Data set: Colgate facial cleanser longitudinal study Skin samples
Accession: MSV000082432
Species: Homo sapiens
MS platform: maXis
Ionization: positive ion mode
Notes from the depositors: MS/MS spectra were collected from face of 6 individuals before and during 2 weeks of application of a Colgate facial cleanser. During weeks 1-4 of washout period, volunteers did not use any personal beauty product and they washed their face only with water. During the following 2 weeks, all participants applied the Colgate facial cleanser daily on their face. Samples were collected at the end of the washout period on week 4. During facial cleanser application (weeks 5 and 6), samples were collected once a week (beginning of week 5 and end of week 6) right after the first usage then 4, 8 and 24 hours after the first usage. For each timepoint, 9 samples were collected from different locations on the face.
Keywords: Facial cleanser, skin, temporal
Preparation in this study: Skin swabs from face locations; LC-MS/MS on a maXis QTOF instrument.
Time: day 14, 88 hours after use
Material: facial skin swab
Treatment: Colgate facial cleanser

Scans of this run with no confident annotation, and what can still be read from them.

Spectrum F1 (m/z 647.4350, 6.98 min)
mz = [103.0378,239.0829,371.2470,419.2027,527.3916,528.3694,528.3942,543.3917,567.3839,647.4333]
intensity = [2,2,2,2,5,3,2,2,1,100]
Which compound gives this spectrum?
Ion formula C32H64NaO11+; adduct and structure open. This ion alone may not settle the call.

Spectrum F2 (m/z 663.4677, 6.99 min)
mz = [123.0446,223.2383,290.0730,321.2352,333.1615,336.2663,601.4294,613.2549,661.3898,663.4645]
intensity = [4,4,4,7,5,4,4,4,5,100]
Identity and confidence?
Tentative composition C33H68NaO11+. This ion alone may not settle the call.

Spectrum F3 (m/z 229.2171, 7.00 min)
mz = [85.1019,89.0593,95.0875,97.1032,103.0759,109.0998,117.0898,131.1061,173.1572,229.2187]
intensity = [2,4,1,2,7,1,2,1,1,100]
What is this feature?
Formula candidates: C14H29O2+ (51% of fragment height). The first would be C14H28O2 as [M+H]+. If C14H29O2+: main product ions: 117.0898 C6H13O2+, 109.0998 C8H13+, 103.0759 C5H11O2+, 85.1019 C6H13+.

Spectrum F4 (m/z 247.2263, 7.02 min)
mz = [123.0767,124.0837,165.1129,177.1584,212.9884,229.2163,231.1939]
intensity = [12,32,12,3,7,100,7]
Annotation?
Neutral losses: H2O to 229.2163. Tentative composition C14H31O3+. This scan alone may not settle the call.

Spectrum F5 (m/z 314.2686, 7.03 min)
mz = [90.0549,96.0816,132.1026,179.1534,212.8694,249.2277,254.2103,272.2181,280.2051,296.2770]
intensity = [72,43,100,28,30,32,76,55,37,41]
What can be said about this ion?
Fragments with one fitting formula: 132.1026 C6H14NO2+, 96.0816 C6H10N+, 90.0549 C3H8NO2+. Formula candidates: C18H36NO3+ (34% of fragment height). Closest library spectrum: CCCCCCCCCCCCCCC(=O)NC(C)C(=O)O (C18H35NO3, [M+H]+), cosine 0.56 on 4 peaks; too weak to name it.

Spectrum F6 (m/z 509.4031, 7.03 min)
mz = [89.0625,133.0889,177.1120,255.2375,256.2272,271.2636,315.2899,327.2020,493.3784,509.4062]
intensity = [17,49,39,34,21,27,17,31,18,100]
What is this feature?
Tentative composition C27H57O8+. This scan alone may not settle the call.

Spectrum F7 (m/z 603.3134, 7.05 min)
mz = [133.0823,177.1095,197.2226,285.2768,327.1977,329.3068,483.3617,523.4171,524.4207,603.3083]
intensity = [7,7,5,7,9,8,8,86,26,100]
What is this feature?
Tentative composition C29H43N6O8+. The call may need more than this one scan. Some main peaks are unassigned, so the spectrum may be mixed.

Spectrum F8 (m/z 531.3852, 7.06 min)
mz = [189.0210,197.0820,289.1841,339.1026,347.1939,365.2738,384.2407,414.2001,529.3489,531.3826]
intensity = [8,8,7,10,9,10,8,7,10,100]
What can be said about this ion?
Ion formula C27H56NaO8+; adduct and structure open. This ion alone may not settle the call.

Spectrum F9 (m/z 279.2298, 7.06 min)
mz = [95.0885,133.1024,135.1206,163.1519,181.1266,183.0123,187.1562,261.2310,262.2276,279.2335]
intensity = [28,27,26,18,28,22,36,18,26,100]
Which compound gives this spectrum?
Ion formula C18H31O2+; adduct and structure open. This scan alone may not settle the call. Some main peaks are unassigned, so the spectrum may be mixed.

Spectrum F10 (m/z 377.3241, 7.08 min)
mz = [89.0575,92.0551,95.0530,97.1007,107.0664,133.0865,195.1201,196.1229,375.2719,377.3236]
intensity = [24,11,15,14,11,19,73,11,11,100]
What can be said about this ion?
Ion formula C21H45O5+; adduct and structure open. This scan alone may not settle the call.

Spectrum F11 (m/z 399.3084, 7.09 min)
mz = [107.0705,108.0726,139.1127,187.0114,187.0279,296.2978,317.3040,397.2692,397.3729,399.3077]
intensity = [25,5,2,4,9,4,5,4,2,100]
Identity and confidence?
Likely formula C21H44O5 ([M+Na]+, ion C21H44NaO5+). This ion alone may not settle the call.

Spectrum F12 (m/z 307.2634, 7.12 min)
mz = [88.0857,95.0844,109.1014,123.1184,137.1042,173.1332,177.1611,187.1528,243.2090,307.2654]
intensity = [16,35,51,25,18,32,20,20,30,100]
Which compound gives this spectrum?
Assigned ions: 243.2090 C18H27+, 109.1014 C8H13+, 95.0844 C7H11+. A weak lead: FA 18:3 ethyl ester, C20H34O2, [M+H]+.

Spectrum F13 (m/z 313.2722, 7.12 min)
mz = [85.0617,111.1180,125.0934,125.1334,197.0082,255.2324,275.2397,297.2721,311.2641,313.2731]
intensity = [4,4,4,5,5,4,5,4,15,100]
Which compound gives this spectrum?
Ion formula C19H37O3+; adduct and structure open. This scan alone may not settle the call.

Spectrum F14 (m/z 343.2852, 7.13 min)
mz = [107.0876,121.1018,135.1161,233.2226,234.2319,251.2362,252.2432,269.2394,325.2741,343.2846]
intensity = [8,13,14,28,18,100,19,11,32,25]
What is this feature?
Neutral losses: H2O to 325.2741. Main product ions: 325.2741 C20H37O3+, 251.2362 C17H31O+, 135.1161 C10H15+. Likely formula C20H38O4 ([M+H]+, ion C20H39O4+). Class: Glycerolipids.

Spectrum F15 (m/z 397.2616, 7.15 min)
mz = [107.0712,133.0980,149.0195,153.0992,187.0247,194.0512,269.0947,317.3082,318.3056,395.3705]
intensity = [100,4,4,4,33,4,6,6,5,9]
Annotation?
Tentative composition C19H41O6S+. This scan alone may not settle the call.
Candidates for C19H40O6S [M+H]+, with the chance of each: 0.27 CCCCCCCCCCCC(CCS(=O)(=O)O)COCCOCCO; 0.73 other

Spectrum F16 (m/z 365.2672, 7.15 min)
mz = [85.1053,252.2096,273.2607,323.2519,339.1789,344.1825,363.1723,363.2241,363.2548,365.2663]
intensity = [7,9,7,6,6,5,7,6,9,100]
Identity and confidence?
Tentative composition C20H38NaO4+. This scan alone may not settle the call.

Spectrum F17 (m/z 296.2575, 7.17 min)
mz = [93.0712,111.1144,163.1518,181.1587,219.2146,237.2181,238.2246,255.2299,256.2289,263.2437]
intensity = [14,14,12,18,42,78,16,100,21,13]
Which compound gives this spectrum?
Tentative composition C18H34NO2+. This scan alone may not settle the call. Some main peaks are unassigned, so the spectrum may be mixed.

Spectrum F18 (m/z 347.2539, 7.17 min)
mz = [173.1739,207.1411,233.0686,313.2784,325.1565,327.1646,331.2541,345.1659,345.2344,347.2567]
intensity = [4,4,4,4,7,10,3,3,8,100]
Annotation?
Ion formula C20H36NaO3+; adduct and structure open. This ion alone may not settle the call.

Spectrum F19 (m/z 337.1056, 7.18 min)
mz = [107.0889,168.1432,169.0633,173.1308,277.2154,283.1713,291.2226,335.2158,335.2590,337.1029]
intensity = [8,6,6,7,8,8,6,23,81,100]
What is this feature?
Tentative composition C18H18NaO5+. This ion alone may not settle the call.

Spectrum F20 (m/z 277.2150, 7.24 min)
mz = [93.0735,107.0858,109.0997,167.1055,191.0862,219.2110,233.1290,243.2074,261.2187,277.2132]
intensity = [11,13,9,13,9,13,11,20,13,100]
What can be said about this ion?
Tentative composition C16H30NaO2+. This ion alone may not settle the call.

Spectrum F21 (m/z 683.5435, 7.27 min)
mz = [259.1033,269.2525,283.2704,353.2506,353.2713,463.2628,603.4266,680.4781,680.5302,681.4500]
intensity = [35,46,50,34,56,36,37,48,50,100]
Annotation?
Tentative composition C38H76NaO8+. This ion alone may not settle the call. Some main peaks are unassigned, so the spectrum may be mixed.

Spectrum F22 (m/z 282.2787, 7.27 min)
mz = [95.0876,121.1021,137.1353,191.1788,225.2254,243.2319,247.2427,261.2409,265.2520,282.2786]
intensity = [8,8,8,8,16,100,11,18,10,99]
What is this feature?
Neutral losses: H2O + NH3 to 247.2427. Main product ions: 265.2520 C18H33O+, 247.2427 C18H31+, 121.1021 C9H13+. Tentative composition C18H36NO+. Some main peaks are unassigned, so the spectrum may be mixed.

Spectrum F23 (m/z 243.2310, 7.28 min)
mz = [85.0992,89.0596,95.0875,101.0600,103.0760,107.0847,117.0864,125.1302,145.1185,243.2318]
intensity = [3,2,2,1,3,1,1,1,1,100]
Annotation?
Peaks explained: 107.0847 C8H11+, 103.0760 C5H11O2+, 101.0600 C5H9O2+. Ion formula C15H31O2+; adduct and structure open.

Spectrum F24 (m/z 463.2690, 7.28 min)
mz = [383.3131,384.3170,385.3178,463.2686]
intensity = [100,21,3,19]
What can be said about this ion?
Neutral losses: SO3 to 383.3131. Likely 2-[2-(2-pentadecoxyethoxy)ethoxy]ethyl hydrogen sulfate, CCCCCCCCCCCCCCCOCCOCCOCCOS(=O)(=O)O or a close isomer (C21H44O7S, [M+Na]+). Class: Organic sulfuric acids and derivatives.
Candidates for C21H44O7S [M+Na]+, with the chance of each: 0.71 2-[2-(2-pentadecoxyethoxy)ethoxy]ethyl hydrogen sulfate, CCCCCCCCCCCCCCCOCCOCCOCCOS(=O)(=O)O; 0.29 other

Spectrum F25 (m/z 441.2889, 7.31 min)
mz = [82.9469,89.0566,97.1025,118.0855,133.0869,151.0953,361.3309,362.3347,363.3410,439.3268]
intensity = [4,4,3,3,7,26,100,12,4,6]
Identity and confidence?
Neutral losses: SO3 to 361.3309. Tentative composition C21H45O7S+. This scan alone may not settle the call.
Candidates for C21H44O7S [M+H]+, with the chance of each: 0.27 2-[2-(2-pentadecoxyethoxy)ethoxy]ethyl hydrogen sulfate, CCCCCCCCCCCCCCCOCCOCCOCCOS(=O)(=O)O; 0.09 CCCCCCC(CCCC)COCCOCCOCCOCCCS(=O)(=O)O; 0.64 other

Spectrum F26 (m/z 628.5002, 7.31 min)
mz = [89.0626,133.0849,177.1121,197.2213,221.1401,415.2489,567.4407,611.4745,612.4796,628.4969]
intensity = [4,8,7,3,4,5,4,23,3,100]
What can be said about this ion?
Neutral losses: NH3 to 611.4745. Fragments: 611.4745 C32H67O10+, 177.1121 C8H17O4+, 133.0849 C6H13O3+. Tentative composition C32H70NO10+.
Candidates for C32H66O10 [M+NH4]+, with the chance of each: 0.42 CCCCCCCCCCCCCCOCCOCCOCCOCCOCCOCCOCCOCCOCCO; 0.58 other

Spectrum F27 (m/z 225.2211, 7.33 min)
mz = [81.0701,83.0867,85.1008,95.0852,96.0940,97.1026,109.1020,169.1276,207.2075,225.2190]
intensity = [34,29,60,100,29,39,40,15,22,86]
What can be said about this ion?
Ion formula C15H29O+; adduct and structure open. This scan alone may not settle the call.
Candidates for C15H30O2 [M+H-H2O]+, with the chance of each: 0.18 Pentadecanoic acid, CCCCCCCCCCCCCCC(=O)O; 0.07 2-hydroxypentadecan-4-one, CCCCCCCCCCCC(=O)CC(C)O; 0.05 1-hydroxypentadecan-4-one, CCCCCCCCCCCC(=O)CCCO; 0.70 other

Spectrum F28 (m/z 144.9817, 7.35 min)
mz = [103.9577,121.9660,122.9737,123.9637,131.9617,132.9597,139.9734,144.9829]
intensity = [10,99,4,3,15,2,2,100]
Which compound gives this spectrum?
Reads as inorganic or metal-containing ion.

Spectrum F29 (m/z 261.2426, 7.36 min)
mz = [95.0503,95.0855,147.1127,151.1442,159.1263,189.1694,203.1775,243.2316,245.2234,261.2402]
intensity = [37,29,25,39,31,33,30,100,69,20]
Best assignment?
Neutral losses: H2O to 243.2316. Tentative composition C15H33O3+. This scan alone may not settle the call.

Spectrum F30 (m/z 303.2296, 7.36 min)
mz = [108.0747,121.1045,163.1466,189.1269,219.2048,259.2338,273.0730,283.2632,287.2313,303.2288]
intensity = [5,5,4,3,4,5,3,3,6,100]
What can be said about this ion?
Ion formula C18H32NaO2+; adduct and structure open. This ion alone may not settle the call.
